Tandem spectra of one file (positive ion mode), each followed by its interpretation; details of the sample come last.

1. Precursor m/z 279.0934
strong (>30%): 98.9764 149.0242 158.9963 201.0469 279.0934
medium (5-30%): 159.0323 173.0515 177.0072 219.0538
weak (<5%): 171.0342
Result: Ion formula C18H16OP+; adduct and structure open. Some main peaks are unassigned, so the spectrum may be mixed. Observed at 185 s.

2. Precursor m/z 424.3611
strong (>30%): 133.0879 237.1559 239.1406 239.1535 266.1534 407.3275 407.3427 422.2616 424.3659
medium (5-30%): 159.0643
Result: Best ion formula, uncertain: C22H50NO6+. Observed at 186 s.

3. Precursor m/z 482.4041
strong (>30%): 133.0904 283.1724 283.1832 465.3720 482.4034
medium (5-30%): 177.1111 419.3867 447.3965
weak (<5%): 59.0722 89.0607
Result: Ion formula C25H56NO7+; adduct and structure open. A better scan would help confirm this. Observed at 187 s.

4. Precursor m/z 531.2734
strong (>30%): 119.0861 [C9H11+] 531.2753 [C33H39O6+ precursor]
medium (5-30%): 133.0650 [C9H9O+] 263.1285 [C15H19O4+] 397.2014 [C24H29O5+] 411.1814 [C24H27O6+]
weak (<5%): 117.0704 135.0802 235.1489 307.1193 [C16H19O6+]
Result: Best ion formula, uncertain: C33H39O6+. This ion alone may not settle the call. Confidence 0.79. Observed at 187 s.

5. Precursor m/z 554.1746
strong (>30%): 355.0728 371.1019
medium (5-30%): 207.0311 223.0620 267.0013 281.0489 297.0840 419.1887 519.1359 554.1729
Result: No annotation. Observed at 187 s.

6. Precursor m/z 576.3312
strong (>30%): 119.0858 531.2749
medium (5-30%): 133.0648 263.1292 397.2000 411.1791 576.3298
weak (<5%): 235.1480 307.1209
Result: Mass differences fit C2H7N to 531.2749. By mass alone: 119.0858 C9H11+. Candidate ion formulas, none certain: C35H46NO6+ (score 0.23, explains 97%); C28H51NO9P+ (score 0.11, explains 97%). Observed at 187 s.

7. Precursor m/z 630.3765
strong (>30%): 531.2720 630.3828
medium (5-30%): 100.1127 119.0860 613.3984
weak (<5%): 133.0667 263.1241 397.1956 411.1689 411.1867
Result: By mass alone: 119.0860 C9H11+, 100.1127 C6H14N+. Observed at 187 s.

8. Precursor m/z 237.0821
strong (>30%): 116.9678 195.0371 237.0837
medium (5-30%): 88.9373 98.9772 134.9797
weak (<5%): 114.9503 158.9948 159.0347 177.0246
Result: Likely calcium adduct ion: CaC8H21O3S+. Confidence 0.93. Observed at 188 s.

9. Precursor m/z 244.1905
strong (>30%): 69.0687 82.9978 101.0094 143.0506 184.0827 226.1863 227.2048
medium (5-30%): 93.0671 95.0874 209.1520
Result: Ion C13H26NO3+, likely [M+H]+ of C13H25NO3; structure open. Some main peaks are unassigned, so the spectrum may be mixed. Observed at 188 s.

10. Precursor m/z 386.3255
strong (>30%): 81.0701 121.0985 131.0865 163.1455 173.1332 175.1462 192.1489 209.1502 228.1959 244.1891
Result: Best ion formula, uncertain: C22H44NO4+. A better scan would help confirm this. Observed at 188 s.

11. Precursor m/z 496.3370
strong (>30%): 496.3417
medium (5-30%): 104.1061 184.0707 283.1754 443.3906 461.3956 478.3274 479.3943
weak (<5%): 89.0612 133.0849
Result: Best ion formula, uncertain: C24H51NO7P+. A better scan would help confirm this. Observed at 189 s.

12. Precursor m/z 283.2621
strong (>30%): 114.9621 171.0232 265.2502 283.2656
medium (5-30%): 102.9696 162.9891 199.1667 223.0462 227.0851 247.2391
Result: Ion formula C18H35O2+; adduct and structure open. A better scan would help confirm this. Some main peaks are unassigned, so the spectrum may be mixed. Observed at 191 s.

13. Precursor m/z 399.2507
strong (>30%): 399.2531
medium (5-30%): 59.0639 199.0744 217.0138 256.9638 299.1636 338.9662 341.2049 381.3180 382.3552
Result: Ion formula C18H40O7P+; adduct and structure open. Observed at 191 s.

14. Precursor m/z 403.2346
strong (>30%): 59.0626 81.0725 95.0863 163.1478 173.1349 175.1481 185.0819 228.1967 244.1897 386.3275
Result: By mass alone: 95.0863 C7H11+. Observed at 192 s.

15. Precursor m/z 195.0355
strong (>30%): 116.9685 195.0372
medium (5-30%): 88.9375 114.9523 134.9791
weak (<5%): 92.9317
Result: Reads as inorganic or metal-containing ion. Confidence 0.80. Observed at 193 s.

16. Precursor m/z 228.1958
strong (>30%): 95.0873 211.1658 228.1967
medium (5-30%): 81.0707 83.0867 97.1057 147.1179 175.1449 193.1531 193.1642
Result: Ion formula C13H26NO2+; adduct and structure open. A better scan would help confirm this. Observed at 193 s.

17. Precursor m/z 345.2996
strong (>30%): 327.2898 [C20H39O3+ (loss of H2O)]
medium (5-30%): 57.0726 71.0864 [C5H11+] 95.0872 109.1003 [C8H13+] 235.2442 253.2517 [C17H33O+ (loss of C3H8O3)] 328.0809 345.2979 [C20H41O4+ precursor]
weak (<5%): 283.2630 [C18H35O2+ (loss of C2H6O2)]
Result: Ion C20H41O4+, likely [M+H]+ of C20H40O4; structure open. Likely class: Glycerolipids. A better scan would help confirm this. Confidence 0.86. Observed at 194 s.

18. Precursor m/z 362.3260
strong (>30%): 327.2904 [C20H39O3+ (loss of H2O + NH3)] 345.3003 [C20H41O4+ (loss of NH3)]
medium (5-30%): 253.2525 [C17H33O+] 271.2633 [C17H35O2+ (loss of C3H9NO2)] 362.3268 [C20H44NO4+ precursor]
weak (<5%): 57.0720 71.0871 85.1023 95.0864 109.1017
Result: Probably MG 17:0, C20H40O4, as [M+NH4]+. Confidence 0.83. Observed at 194 s.

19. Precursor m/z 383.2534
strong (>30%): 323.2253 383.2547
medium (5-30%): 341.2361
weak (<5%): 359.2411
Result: Best ion formula, uncertain: C20H40KO4+. This ion alone may not settle the call. Observed at 196 s.

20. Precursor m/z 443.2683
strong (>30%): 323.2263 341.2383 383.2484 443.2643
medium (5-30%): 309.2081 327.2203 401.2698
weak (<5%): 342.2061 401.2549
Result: Mass differences fit C2H4O2 to 383.2484. Candidate ion formulas, none certain: C21H39N4O4S+ (score 0.09, explains 88%). Observed at 196 s.

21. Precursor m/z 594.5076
strong (>30%): 559.4713 [C36H63O4+ (loss of H2O + NH3)] 577.4829 [C36H65O5+ (loss of NH3)]
medium (5-30%): 279.2331 [C18H31O2+] 391.3564 [C26H47O2+] 405.3742 [C27H49O2+] 419.3882 [C28H51O2+] 477.3897 523.4446 541.4580 594.5001
Result: Ion C36H68NO5+, likely [M+NH4]+ of C36H64O5; structure open. Confidence 0.85. Observed at 197 s.

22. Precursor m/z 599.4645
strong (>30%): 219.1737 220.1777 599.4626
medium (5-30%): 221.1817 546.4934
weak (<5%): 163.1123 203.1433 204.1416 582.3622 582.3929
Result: Best ion formula, uncertain: C36H64NaO5+. This ion alone may not settle the call. Observed at 197 s.

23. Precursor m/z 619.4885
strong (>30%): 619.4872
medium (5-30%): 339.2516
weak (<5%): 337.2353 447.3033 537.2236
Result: Ion C36H68NaO6+, likely [M+Na]+ of C36H68O6; structure open. This ion alone may not settle the call. Confidence 0.81. Observed at 197 s.

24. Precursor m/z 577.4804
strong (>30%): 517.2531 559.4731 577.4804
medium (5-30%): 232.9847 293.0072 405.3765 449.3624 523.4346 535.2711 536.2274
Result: Best ion formula, uncertain: C36H65O5+. A better scan would help confirm this. Observed at 199 s.

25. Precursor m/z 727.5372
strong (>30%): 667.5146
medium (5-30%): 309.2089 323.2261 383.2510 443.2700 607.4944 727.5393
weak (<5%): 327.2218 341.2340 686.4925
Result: Mass differences fit C2H4O2 to 667.5146. Candidate ion formulas, none certain: C40H76N2O7P+ (score 0.22, explains 94%). Observed at 200 s.

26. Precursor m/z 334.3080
strong (>30%): 317.2842 [C22H37O+ (loss of NH3)] 334.3113 [C22H40NO+ precursor]
medium (5-30%): 81.0705 [C6H9+] 95.0900 121.1023 [C9H13+] 140.0664 232.9777 292.9989 299.2797 316.2083
Result: Best ion formula, uncertain: C22H40NO+. A better scan would help confirm this. Confidence 0.89. Observed at 201 s.

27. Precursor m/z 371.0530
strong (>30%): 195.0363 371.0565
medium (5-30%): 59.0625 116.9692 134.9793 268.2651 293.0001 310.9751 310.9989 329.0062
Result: Reads as metal adduct ion. A better scan would help confirm this. Confidence 0.71. Observed at 201 s.

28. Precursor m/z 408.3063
strong (>30%): 221.1744 [C11H25O4+] 250.1780 [C13H25NNaO2+] 408.3101 [C22H43NNaO4+ precursor]
medium (5-30%): 81.0197 149.0239 178.1208 [C9H17NNaO+] 206.1517 [C11H21NNaO+] 220.1703 [C14H22NO+] 266.1739 [C13H25NNaO3+] 362.3059 [C21H41NNaO2+ (loss of CH2O2)]
Result: Best ion formula, uncertain: C22H43NNaO4+. This ion alone may not settle the call. Confidence 0.53. Observed at 202 s.

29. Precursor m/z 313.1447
strong (>30%): 91.0550 [C7H7+] 149.0226 [C8H5O3+]
medium (5-30%): 118.0871 205.0867 [C12H13O3+] 296.2213 313.1445 [C19H21O4+ precursor]
weak (<5%): 119.0890 119.0961 121.0291 [C7H5O2+] 296.1910
Result: [M+H]+ of C19H20O4; probably Benzyl butyl phthalate, CCCCOC(=O)c1ccccc1C(=O)OCc1ccccc1 or a near isomer. Likely class: Benzene and substituted derivatives. Confidence 0.80. Observed at 209 s.
Candidates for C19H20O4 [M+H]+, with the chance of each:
- 47% Benzyl butyl phthalate, CCCCOC(=O)c1ccccc1C(=O)OCc1ccccc1
- 53% not listed

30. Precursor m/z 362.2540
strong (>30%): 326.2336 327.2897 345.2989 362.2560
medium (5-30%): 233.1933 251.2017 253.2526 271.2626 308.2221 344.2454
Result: Ion formula C18H36NO6+; adduct and structure open. A better scan would help confirm this. Observed at 210 s.

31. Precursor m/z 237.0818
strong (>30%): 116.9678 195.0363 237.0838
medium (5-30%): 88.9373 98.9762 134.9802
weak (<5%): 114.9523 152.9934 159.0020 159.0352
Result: Likely calcium adduct ion: CaC8H21O3S+. Confidence 0.93. Observed at 213 s.

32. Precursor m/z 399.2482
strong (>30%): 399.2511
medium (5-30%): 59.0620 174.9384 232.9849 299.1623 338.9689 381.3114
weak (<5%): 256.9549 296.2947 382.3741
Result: [M+H]+ of C18H39O7P; best candidate, uncertain: Tri(butoxyethyl)phosphate, CCCCOCCOP(=O)(OCCOCCCC)OCCOCCCC. Observed at 214 s.

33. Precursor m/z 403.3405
strong (>30%): 385.3310 [C23H45O4+ (loss of H2O)] 403.3464 [C23H47O5+ precursor]
medium (5-30%): 185.0799 213.0720 228.1949 244.1924 259.1573 273.0994 329.1652 368.3250
Result: Ion C23H47O5+, likely [M+H]+ of C23H46O5; structure open. A better scan would help confirm this. Confidence 0.87. Observed at 214 s.
Candidates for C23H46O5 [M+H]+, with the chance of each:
- 31% [3-hydroxy-2,2-bis(hydroxymethyl)propyl] octadecanoate, CCCCCCCCCCCCCCCCCC(=O)OCC(CO)(CO)CO
- 6% [2-hydroxy-3-(2-hydroxyethoxy)propyl] octadecanoate, CCCCCCCCCCCCCCCCCC(=O)OCC(O)COCCO
- 6% CC(CCC(C(=O)OCC(CO)(CO)CO)C(C)CC(C)(C)C)CC(C)(C)C
- 4% CC(C)CCCCCCCCCCCCCCC(=O)OCC(CO)(CO)CO
- 53% not listed

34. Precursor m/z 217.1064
strong (>30%): 155.0702 [C8H11O3+ (loss of C2H6O2)] 173.0808 [C8H13O4+ (loss of C2H4O)] 217.1065 [C10H17O5+ precursor]
medium (5-30%): 55.0576 83.0505 [C5H7O+] 98.9761 111.0466 158.0103 175.9848
weak (<5%): 127.0744 [C7H11O2+ (loss of C3H6O3)]
Result: [M+H]+ of C10H16O5; probably Lactone G (AA-DEG), O=C1CCCCC(=O)OCCOCCO1 or a near isomer. Confidence 0.79. Observed at 219 s.
Candidates, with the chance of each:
- 33% Lactone G (AA-DEG), O=C1CCCCC(=O)OCCOCCO1 as [M+H]+
- 7% bis(2-hydroxyethyl) hexanedioate, O=C(CCCCC(=O)OCCO)OCCO as [M+H-H2O]+
- 60% not listed

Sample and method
Organism: Homo sapiens
Study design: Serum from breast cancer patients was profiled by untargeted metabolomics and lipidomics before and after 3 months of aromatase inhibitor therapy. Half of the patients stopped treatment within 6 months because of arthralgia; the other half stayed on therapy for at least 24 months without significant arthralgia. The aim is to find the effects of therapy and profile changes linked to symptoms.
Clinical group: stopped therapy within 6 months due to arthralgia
Treatment: before aromatase inhibitor therapy
Method: positive mode
Time: baseline
Material: serum
Study: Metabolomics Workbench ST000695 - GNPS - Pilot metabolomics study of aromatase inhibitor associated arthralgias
